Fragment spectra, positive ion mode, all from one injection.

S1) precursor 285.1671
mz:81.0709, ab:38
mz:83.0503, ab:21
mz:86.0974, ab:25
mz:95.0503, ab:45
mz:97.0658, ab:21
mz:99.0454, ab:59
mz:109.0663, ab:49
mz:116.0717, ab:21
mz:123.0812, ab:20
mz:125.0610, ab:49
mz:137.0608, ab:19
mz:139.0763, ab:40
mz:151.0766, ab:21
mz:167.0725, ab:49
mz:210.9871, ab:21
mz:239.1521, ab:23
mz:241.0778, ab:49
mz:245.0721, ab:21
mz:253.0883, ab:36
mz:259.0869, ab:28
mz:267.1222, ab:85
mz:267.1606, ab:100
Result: No annotation. Retention time: 1.2 min.

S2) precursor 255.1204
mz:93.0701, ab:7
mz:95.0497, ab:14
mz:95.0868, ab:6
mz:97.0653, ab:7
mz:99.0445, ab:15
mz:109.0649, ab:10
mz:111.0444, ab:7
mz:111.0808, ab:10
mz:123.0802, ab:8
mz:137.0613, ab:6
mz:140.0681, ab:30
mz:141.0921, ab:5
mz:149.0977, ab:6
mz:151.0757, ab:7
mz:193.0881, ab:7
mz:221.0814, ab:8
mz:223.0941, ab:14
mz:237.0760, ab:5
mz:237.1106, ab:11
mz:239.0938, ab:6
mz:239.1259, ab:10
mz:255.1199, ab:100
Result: Ion formula probably C11H20NaO5+. The call may need more than this one scan. Retention time: 1.2 min.

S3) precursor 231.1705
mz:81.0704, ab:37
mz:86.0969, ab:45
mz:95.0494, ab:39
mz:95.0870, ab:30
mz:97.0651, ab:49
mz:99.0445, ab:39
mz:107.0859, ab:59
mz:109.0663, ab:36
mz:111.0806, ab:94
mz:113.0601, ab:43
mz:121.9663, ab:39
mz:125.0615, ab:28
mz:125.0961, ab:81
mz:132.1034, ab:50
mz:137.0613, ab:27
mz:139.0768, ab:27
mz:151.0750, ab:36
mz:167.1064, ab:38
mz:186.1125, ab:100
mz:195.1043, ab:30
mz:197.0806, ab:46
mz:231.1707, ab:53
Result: The ion is C11H23N2O3+. This scan alone may not settle the call. Retention time: 1.2 min.

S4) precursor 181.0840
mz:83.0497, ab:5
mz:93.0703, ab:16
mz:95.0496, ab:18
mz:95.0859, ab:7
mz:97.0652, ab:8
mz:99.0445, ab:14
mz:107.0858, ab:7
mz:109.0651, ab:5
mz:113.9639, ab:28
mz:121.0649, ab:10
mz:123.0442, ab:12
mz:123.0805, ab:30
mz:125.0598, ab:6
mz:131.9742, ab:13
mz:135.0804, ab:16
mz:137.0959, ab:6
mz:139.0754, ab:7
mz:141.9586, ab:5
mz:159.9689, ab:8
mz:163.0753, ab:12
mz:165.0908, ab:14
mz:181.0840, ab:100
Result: Ion formula probably C8H14NaO3+. The call may need more than this one scan. Confidence 0.68. Retention time: 1.2 min.
Annotated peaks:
m/z 83.0497 C5H7O+
m/z 93.0703 C7H9+
m/z 95.0496 C6H7O+
m/z 95.0859 C7H11+
m/z 97.0652 C6H9O+
m/z 99.0445 C5H7O2+
m/z 107.0858 C8H11+
m/z 109.0651 C7H9O+
m/z 121.0649 C8H9O+
m/z 125.0598 C7H9O2+
m/z 139.0754 C8H11O2+
m/z 181.0840 C8H14NaO3+ precursor

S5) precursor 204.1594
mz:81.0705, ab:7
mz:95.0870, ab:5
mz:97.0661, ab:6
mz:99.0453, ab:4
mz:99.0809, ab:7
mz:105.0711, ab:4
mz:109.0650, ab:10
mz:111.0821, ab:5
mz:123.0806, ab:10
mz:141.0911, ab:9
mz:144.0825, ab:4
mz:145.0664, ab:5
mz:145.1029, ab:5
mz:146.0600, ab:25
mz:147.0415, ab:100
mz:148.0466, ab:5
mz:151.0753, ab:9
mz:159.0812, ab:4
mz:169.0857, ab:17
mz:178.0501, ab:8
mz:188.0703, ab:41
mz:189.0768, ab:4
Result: Ion formula probably C10H22NO3+. The call may need more than this one scan. Some main peaks are unassigned, so the spectrum may be mixed. Retention time: 1.2 min.

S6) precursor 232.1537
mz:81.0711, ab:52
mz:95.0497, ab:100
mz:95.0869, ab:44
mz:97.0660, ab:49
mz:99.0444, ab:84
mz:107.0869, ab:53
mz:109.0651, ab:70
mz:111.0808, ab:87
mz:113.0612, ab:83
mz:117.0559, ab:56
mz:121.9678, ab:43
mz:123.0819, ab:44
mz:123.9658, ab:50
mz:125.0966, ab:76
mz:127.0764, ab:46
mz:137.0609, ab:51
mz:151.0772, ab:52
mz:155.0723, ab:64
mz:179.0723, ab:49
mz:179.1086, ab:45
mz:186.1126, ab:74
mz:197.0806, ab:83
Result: The ion is C11H22NO4+. Retention time: 1.3 min.

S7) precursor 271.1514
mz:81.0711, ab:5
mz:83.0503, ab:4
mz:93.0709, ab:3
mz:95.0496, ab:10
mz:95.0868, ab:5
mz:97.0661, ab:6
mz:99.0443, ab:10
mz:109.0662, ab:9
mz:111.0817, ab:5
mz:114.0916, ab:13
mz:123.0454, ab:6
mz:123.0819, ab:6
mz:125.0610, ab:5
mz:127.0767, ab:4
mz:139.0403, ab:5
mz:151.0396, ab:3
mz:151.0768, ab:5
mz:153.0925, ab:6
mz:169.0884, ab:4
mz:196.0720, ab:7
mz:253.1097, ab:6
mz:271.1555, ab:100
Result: Reads as inorganic or metal-containing ion. This scan alone may not settle the call. Confidence 0.78. Retention time: 1.3 min.

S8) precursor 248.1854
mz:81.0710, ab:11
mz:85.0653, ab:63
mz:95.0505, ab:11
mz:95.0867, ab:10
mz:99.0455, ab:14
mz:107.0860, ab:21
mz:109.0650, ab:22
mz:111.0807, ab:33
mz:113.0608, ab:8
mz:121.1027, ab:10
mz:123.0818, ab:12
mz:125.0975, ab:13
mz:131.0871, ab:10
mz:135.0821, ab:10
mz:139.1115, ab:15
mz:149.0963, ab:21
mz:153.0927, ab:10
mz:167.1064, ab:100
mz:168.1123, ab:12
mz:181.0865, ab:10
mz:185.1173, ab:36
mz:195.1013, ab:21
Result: Ion C12H26NO4+, likely [M+NH4]+ of C12H22O4; structure open. Confidence 0.84. Retention time: 1.3 min.
Annotated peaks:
m/z 85.0653 C5H9O+
m/z 107.0860 C8H11+
m/z 109.0650 C7H9O+
m/z 111.0807 C7H11O+
m/z 139.1115 C9H15O+
m/z 167.1064 C10H15O2+
m/z 185.1173 C10H17O3+

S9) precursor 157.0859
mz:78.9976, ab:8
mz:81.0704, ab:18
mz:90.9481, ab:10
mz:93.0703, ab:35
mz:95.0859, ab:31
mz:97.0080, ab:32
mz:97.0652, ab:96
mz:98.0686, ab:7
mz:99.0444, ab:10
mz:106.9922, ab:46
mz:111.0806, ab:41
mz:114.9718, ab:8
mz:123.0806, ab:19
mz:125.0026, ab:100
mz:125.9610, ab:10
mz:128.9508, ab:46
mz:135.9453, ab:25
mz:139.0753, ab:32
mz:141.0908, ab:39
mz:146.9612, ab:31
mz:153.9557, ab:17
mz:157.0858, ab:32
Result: Ion C8H13O3+, likely [M+H]+ of C8H12O3; structure open. Retention time: 1.3 min.

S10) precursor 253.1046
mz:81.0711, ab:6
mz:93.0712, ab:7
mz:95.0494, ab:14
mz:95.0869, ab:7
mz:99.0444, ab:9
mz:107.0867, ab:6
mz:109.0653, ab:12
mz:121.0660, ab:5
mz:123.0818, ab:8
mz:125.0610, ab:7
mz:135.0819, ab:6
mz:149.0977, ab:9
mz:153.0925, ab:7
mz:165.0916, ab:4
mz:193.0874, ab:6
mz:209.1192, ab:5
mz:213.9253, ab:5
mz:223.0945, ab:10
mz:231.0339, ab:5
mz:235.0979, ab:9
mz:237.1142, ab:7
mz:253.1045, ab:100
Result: Ion formula probably C11H18NaO5+. Retention time: 1.3 min.

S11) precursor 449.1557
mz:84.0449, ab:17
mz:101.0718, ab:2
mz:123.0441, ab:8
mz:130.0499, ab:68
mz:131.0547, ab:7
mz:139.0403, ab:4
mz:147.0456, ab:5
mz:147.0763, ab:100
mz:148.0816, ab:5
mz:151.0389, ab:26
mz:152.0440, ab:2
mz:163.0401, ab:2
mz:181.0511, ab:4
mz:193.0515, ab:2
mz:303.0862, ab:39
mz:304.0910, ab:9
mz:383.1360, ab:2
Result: Ion C21H25N2O9+, likely [M+H]+ of C21H24N2O9; structure open. Confidence 0.88. Retention time: 1.3 min.
Structure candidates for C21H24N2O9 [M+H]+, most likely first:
NC(=O)CCC(NCc1c(O)cc(O)c2c1OC(c1ccc(O)c(O)c1)C(O)C2)C(=O)O (in silico) 0.15
not listed 0.85
Annotated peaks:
m/z 84.0449 C4H6NO+
m/z 123.0441 C7H7O2+
m/z 130.0499 C5H8NO3+
m/z 147.0763 C5H11N2O3+
m/z 151.0389 C8H7O3+
m/z 303.0862 C16H15O6+

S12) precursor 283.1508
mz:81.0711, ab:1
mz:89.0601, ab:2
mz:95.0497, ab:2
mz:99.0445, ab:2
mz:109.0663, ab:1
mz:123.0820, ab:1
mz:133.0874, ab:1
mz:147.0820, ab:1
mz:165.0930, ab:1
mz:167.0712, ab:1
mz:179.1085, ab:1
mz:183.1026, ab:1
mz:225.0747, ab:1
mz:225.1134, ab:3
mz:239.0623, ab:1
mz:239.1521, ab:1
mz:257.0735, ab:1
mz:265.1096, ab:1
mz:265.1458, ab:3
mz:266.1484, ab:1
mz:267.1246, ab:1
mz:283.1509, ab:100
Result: Ion C13H24NaO5+, likely [M+Na]+ of C13H24O5; structure open. Retention time: 1.4 min.

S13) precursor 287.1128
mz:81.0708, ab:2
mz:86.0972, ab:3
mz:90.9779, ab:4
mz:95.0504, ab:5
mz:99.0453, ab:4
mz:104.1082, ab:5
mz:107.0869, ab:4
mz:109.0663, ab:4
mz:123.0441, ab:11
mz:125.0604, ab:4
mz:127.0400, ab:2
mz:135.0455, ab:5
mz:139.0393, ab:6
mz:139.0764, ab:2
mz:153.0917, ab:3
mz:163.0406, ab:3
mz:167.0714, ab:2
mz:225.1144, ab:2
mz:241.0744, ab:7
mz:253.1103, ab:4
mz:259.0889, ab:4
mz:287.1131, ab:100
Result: Mass differences fit C6H10O5 to 125.0604. By mass alone: 139.0393 C7H7O3+, 125.0604 C7H9O2+, 123.0441 C7H7O2+, 86.0972 C5H12N+. Possible markers: 86.0972 (leucine or isoleucine immonium). Retention time: 1.4 min.

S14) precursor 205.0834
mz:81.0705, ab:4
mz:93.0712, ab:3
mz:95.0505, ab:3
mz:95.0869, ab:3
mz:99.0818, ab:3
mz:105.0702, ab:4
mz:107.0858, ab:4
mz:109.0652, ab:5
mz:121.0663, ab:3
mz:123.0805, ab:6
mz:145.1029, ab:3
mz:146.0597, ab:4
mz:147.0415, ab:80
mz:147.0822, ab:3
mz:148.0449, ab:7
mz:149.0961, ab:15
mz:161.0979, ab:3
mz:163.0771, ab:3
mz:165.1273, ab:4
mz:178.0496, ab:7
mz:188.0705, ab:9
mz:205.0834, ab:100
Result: Ion formula probably C10H14NaO3+. This scan alone may not settle the call. Confidence 0.80. Retention time: 1.4 min.
Annotated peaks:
m/z 81.0705 C6H9+
m/z 105.0702 C8H9+
m/z 107.0858 C8H11+
m/z 109.0652 C7H9O+
m/z 147.0415 C7H8NaO2+
m/z 205.0834 C10H14NaO3+ precursor

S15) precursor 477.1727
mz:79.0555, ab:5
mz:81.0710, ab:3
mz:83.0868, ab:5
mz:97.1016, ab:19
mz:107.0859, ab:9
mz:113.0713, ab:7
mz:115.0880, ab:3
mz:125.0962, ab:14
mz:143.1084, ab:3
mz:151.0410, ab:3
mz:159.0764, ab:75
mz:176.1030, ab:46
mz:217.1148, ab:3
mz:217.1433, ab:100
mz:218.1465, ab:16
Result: By mass alone: 159.0764 C6H11N2O3+, 113.0713 C5H9N2O+, 107.0859 C8H11+, 97.1016 C7H13+. Retention time: 1.4 min.

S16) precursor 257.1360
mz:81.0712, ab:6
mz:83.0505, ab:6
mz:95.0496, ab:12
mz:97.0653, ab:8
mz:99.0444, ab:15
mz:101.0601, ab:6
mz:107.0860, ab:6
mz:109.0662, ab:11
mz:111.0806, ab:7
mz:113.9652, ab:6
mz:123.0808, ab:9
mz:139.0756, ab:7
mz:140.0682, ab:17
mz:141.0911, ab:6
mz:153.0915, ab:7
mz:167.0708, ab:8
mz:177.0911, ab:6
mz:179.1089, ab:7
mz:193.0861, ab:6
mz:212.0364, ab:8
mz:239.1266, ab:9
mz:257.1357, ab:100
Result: Mass differences fit H2O to 239.1266. By mass alone: 107.0860 C8H11+, 101.0601 C5H9O2+. Retention time: 1.4 min.

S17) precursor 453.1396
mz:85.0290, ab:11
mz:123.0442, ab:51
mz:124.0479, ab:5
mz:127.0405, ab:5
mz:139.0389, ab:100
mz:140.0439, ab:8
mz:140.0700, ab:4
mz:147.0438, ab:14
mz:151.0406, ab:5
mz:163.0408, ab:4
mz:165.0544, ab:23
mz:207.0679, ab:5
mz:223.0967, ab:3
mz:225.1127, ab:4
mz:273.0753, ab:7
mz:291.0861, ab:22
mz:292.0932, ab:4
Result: Tentatively Catechin 7-O-glucopyranoside, OCC1OC(Oc2cc(O)c3c(c2)OC(c2ccc(O)c(O)c2)C(O)C3)C(O)C(O)C1O or a related isomer (C21H24O11, [M+H]+). Likely class: Flavonoids. Confidence 0.50. Retention time: 1.4 min.
Structure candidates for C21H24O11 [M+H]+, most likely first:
Catechin 7-O-glucopyranoside, OCC1OC(Oc2cc(O)c3c(c2)OC(c2ccc(O)c(O)c2)C(O)C3)C(O)C(O)C1O 0.50
Catechin-5-O-glucoside, OCC1OC(Oc2cc(O)cc3c2CC(O)C(c2ccc(O)c(O)c2)O3)C(O)C(O)C1O 0.17
Catechin 4'-O-glucopyranoside, OCC1OC(Oc2ccc(C3Oc4cc(O)cc(O)c4CC3O)cc2O)C(O)C(O)C1O 0.07
Catechin 3'-glucoside, OCC1OC(Oc2cc(C3Oc4cc(O)cc(O)c4CC3O)ccc2O)C(O)C(O)C1O 0.05
not listed 0.21
Annotated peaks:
m/z 85.0290 C4H5O2+
m/z 123.0442 C7H7O2+
m/z 139.0389 C7H7O3+
m/z 147.0438 C9H7O2+
m/z 165.0544 C9H9O3+
m/z 225.1127 C12H17O4+
m/z 273.0753 C15H13O5+
m/z 291.0861 C15H15O6+

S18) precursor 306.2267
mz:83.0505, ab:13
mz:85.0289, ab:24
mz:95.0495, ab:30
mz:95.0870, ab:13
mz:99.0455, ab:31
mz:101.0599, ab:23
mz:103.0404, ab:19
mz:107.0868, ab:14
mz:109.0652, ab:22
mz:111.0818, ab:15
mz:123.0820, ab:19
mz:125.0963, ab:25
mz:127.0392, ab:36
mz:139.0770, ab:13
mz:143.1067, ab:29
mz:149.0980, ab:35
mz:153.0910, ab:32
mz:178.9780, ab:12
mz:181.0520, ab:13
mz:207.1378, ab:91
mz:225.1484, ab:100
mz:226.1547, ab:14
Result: Ion formula probably C15H32NO5+. The call may need more than this one scan. Confidence 0.51. Retention time: 1.4 min.
Annotated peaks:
m/z 85.0289 C4H5O2+
m/z 95.0495 C6H7O+
m/z 101.0599 C5H9O2+
m/z 109.0652 C7H9O+
m/z 127.0392 C6H7O3+
m/z 143.1067 C8H15O2+
m/z 207.1378 C13H19O2+
m/z 225.1484 C13H21O3+

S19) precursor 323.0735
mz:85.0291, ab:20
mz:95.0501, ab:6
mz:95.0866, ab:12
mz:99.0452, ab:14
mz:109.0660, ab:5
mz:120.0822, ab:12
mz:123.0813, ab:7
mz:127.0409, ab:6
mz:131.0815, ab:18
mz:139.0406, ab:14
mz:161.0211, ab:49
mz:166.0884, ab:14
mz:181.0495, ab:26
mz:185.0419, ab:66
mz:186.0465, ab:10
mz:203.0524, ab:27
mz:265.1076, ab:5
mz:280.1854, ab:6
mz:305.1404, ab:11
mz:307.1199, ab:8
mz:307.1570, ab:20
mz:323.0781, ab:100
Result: Mass differences fit C6H10O5 to 161.0211. By mass alone: 131.0815 C5H11N2O2+, 85.0291 C4H5O2+. Retention time: 1.5 min.

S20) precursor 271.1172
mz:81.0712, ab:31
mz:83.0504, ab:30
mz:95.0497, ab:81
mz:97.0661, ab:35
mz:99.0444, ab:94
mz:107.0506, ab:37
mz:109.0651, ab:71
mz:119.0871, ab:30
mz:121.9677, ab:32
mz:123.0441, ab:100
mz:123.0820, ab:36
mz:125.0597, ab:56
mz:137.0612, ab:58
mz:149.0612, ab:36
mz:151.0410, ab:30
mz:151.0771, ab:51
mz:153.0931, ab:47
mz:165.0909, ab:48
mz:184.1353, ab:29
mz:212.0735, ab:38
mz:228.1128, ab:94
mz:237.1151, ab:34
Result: Mass differences fit HNCO to 228.1128, C6H10O4 to 125.0597, C6H10O5 to 109.0651. By mass alone: 125.0597 C7H9O2+, 123.0441 C7H7O2+, 109.0651 C7H9O+, 99.0444 C5H7O2+, 95.0497 C6H7O+. Retention time: 1.5 min.

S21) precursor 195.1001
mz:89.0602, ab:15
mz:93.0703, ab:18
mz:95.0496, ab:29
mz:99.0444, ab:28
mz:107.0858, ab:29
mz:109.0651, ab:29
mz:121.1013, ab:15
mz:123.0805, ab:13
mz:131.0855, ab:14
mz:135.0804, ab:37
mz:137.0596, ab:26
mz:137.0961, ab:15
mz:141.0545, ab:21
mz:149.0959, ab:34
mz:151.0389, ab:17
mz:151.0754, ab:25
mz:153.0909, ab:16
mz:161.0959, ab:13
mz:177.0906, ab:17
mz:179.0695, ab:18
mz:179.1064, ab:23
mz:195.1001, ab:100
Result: Mass differences fit H2O to 177.0906. By mass alone: 141.0545 C7H9O3+, 137.0961 C9H13O+, 131.0855 C10H11+, 109.0651 C7H9O+, 107.0858 C8H11+, 99.0444 C5H7O2+, 95.0496 C6H7O+, 93.0703 C7H9+, 89.0602 C4H9O2+. Possible markers: 89.0602 (polyethylene glycol unit). Retention time: 1.5 min.

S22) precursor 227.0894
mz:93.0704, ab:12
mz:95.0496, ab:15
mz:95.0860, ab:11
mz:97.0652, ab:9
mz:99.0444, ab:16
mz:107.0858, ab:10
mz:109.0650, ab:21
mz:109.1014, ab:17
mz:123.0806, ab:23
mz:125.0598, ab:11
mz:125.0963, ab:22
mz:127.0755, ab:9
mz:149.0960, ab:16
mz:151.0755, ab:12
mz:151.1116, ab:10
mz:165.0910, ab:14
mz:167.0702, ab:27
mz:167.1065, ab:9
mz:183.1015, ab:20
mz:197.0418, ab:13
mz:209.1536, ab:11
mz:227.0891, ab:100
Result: Ion formula probably C9H16NaO5+. Another ion of the same compound would help confirm this. Confidence 0.54. Retention time: 1.5 min.
Annotated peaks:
m/z 93.0704 C7H9+
m/z 95.0496 C6H7O+
m/z 95.0860 C7H11+
m/z 97.0652 C6H9O+
m/z 99.0444 C5H7O2+
m/z 107.0858 C8H11+
m/z 109.0650 C7H9O+
m/z 109.1014 C8H13+
m/z 125.0598 C7H9O2+
m/z 127.0755 C7H11O2+
m/z 151.0755 C9H11O2+
m/z 167.0702 C9H11O3+
m/z 197.0418 C7H10NaO5+
m/z 227.0891 C9H16NaO5+ precursor

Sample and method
Source given for the study: drinking fountain
Mass spectrometer: Q Exactive
Preparation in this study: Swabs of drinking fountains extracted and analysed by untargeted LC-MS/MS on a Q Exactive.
Material: drinking fountain swab
Setting: public drinking fountain
Project: Wide MS Course Human Habitat Group 5
